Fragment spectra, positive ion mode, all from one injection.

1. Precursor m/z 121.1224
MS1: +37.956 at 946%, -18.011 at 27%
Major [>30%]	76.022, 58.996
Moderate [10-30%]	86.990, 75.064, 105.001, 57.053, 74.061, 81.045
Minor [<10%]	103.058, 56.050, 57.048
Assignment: Unknown. Observed at 0.5 min. Collision energy 40.

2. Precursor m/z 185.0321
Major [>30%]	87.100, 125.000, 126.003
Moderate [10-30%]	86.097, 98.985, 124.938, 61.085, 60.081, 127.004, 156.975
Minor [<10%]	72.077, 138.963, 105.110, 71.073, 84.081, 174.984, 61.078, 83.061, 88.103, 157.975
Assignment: Composition C5H10KN2O3+; not identified further. This ion alone may not settle the call. The spectrum may be mixed. Observed at 0.5 min. Collision energy 40.

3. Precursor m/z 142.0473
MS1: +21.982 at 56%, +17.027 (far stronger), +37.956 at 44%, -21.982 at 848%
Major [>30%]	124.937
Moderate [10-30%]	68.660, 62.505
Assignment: Composition C4H9NNaO3+; not identified further. This ion alone may not settle the call. Much of the strong signal is not assigned to this ion. Observed at 0.5 min. Collision energy 40.

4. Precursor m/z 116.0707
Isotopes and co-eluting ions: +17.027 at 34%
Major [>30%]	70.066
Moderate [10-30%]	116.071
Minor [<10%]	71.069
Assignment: [M+H]+ of C5H9NO2; probably Proline, O=C(O)C1CCCN1 or a near isomer. Class: Carboxylic acids and derivatives. Observed at 0.5 min. Collision energy 40.
Candidates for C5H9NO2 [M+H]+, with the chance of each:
Proline, O=C(O)C1CCCN1, p=0.46
something else, p=0.54
Assigned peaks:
m/z 70.066 C4H8N+
m/z 116.071 precursor

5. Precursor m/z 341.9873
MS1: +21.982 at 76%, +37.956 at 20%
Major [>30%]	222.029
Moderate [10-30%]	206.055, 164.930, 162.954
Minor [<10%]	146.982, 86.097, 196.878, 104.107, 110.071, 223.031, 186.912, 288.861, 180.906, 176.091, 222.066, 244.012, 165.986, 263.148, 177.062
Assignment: Small ions: 110.071 C5H8N3+, 104.107 C5H14NO+. Observed at 0.5 min. Collision energy 40.

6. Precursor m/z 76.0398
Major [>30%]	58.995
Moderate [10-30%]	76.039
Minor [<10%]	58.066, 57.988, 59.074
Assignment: Tentative composition C2H6NO2+. Much of the strong signal is not assigned to this ion. Observed at 0.5 min. Collision energy 40.

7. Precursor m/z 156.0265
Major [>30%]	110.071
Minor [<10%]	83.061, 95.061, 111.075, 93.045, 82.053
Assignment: Tentative composition C4H7NNaO4+. Much of the strong signal is not assigned to this ion. The spectrum may be mixed. Observed at 0.5 min. Collision energy 40.

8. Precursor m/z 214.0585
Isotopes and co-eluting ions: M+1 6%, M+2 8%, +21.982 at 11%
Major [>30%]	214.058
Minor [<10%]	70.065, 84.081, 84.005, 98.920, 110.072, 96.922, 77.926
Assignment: [M+K]+ of C6H13N3O3, probably Citrulline, NC(=O)NCCCC(N)C(=O)O. Class: Carboxylic acids and derivatives. This ion alone may not settle the call. Observed at 0.5 min. Collision energy 40.
Assigned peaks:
m/z 70.065 C4H8N+
m/z 84.081 C5H10N+
m/z 110.072 C5H8N3+
m/z 214.058 precursor

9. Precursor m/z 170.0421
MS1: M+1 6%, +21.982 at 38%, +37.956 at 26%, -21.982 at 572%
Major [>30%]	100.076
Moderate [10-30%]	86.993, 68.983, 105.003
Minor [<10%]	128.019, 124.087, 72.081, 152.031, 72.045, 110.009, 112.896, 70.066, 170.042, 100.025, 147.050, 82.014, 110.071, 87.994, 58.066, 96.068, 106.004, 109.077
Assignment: Tentative composition C5H9NNaO4+. Much of the strong signal is not assigned to this ion. Observed at 0.5 min. Collision energy 40.

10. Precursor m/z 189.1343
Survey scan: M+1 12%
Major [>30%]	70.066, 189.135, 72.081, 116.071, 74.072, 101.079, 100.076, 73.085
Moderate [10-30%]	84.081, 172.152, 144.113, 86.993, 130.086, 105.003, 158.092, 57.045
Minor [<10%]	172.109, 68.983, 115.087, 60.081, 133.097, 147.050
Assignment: [M+H]+ of C7H16N4O2, probably Targinine, CNC(=N)NCCCC(N)C(=O)O. Class: Carboxylic acids and derivatives. Observed at 0.5 min. Collision energy 40.
Candidates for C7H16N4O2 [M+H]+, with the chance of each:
Targinine, CNC(=N)NCCCC(N)C(=O)O, p=0.74
something else, p=0.26
Assigned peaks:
m/z 57.045 C2H5N2+
m/z 60.081 C3H10N+
m/z 70.066 C4H8N+
m/z 72.081 C4H10N+
m/z 84.081 C5H10N+
m/z 100.076 C5H10NO+
m/z 115.087 C5H11N2O+
m/z 116.071 C5H10NO2+ (*CCCC(N)C(=O)O)
m/z 130.086 C6H12NO2+
m/z 133.097 C5H13N2O2+ (*NCCCC(N)C(=O)O)
m/z 144.113 C6H14N3O+
m/z 158.092 C6H12N3O2+
m/z 189.135 precursor

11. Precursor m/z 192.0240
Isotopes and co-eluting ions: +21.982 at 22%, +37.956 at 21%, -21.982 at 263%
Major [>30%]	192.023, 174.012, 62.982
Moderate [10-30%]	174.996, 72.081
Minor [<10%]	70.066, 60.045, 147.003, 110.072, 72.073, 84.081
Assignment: Neutral losses: CH3NO to 147.003, C5H7NO3 to 62.982. Observed at 0.5 min. Collision energy 40.

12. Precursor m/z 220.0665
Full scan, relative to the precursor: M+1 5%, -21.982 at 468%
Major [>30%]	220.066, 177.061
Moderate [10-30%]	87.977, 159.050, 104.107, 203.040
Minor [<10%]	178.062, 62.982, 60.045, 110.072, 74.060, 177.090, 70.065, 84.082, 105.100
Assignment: Neutral losses: NH3 to 203.040, HNCO to 177.061. Observed at 0.5 min. Collision energy 40.

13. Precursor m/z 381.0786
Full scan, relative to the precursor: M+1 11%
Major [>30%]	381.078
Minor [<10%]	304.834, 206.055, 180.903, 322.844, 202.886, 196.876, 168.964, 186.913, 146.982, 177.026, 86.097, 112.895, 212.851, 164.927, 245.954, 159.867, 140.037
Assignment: Likely inorganic or metal-containing ion. Observed at 0.5 min. Collision energy 40.

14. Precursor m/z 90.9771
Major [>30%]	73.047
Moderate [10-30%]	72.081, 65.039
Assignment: Likely siloxane background ion. Observed at 0.5 min. Collision energy 40.

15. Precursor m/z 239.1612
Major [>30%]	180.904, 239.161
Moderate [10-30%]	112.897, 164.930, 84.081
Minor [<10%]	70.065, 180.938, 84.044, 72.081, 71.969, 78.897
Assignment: Unknown. Observed at 0.5 min. Collision energy 40.

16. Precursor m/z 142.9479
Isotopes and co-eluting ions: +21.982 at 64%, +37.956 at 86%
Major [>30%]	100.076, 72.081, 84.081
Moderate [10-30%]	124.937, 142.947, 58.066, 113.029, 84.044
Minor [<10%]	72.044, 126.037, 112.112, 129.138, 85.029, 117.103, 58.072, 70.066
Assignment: Neutral losses: H2O to 124.937. Observed at 0.5 min. Collision energy 40.

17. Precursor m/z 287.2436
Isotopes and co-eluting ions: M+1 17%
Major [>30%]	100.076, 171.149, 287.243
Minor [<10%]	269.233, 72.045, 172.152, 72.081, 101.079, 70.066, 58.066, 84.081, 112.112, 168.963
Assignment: [M+H]+ of C14H30N4O2, probably N1,N12-Diacetylspermine, CC(=O)NCCCNCCCCNCCCNC(C)=O. Class: Carboximidic acids and derivatives. Observed at 0.5 min. Collision energy 40.
Candidates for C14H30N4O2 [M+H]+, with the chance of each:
N1,N12-Diacetylspermine, CC(=O)NCCCNCCCCNCCCNC(C)=O, p=0.73
something else, p=0.27
Assigned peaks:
m/z 72.045 C3H6NO+
m/z 72.081 C4H10N+
m/z 100.076 C5H10NO+ (*CCCNC(C)=O)
m/z 171.149 C9H19N2O+ (*CCCCNCCCNC(C)=O)
m/z 269.233 C14H29N4O+
m/z 287.243 precursor

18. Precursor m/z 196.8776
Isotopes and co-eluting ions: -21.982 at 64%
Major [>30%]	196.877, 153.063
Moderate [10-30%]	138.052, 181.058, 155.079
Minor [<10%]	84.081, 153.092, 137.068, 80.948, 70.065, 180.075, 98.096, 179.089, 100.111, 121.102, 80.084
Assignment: Likely inorganic or metal-containing ion. A better scan would help confirm this. Observed at 0.5 min. Collision energy 40.

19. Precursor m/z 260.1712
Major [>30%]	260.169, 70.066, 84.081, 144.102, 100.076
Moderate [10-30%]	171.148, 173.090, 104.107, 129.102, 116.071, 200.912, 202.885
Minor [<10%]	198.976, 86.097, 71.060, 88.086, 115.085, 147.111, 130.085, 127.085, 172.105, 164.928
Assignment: Small ions: 88.086 C3H10N3+, 71.060 C3H7N2+. Ranked ion formulas (unconfirmed): C10H22N5O3+ (score 0.24, explains 77%). The spectrum may be mixed. Observed at 0.5 min. Collision energy 40.

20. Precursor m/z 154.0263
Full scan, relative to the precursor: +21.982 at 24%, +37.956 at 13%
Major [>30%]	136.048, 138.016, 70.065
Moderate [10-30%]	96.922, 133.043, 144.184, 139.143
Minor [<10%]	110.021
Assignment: Composition C5H9KNO2+; not identified further. This ion alone may not settle the call. Much of the strong signal is not assigned to this ion. Observed at 0.5 min. Collision energy 40.

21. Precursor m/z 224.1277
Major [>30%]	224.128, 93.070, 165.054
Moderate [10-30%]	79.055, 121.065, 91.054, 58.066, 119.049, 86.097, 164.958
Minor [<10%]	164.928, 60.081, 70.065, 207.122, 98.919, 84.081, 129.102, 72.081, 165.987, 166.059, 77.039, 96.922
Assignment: Neutral losses: C3H9N to 165.054. Small ions: 129.102 C6H13N2O+, 121.065 C8H9O+, 93.070 C7H9+, 91.054 C7H7+, 86.097 C5H12N+, 84.081 C5H10N+, 79.055 C6H7+, 72.081 C4H10N+, 70.065 C4H8N+, 60.081 C3H10N+, 58.066 C3H8N+. Commonly read as 91.054 (benzyl or tropylium), 86.097 (leucine or isoleucine immonium), though other structures fit. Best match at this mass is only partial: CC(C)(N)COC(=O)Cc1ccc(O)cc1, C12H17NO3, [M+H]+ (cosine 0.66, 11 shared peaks). The spectrum may be mixed. Observed at 0.5 min. Collision energy 40.

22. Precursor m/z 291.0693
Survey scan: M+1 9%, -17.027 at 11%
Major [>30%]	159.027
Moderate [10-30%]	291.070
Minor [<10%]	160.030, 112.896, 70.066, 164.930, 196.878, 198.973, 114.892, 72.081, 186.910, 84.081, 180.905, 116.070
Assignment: [M+Na]+ of C10H12N4O5, probably Inosine, O=c1nc[nH]c2c1ncn2C1OC(CO)C(O)C1O. Class: Purine nucleosides. Observed at 0.5 min. Collision energy 40.
Candidates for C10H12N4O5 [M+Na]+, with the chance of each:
Inosine, O=c1nc[nH]c2c1ncn2C1OC(CO)C(O)C1O, p=0.73
Allopurinol riboside, OCC1OC(n2ncc3c(O)ncnc32)C(O)C1O, p=0.04
something else, p=0.23
Assigned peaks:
m/z 159.027 C5H4N4NaO+
m/z 291.070 precursor

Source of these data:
Organism or sample type: Homo sapiens
Mass spectrometer: Thermo Q Exactive HF-X Orbitrap
Method: positive ion mode
Genotype: non-targeting control shRNA
Strain: SNU-668 Erastin-resistant
Material: gastric cancer cells
Sample: chromatography: Reversed phase; ACQUITY UPLC HSS T3 (100 x 2.1 mm, 1.8 µm); treatment: Control
Title: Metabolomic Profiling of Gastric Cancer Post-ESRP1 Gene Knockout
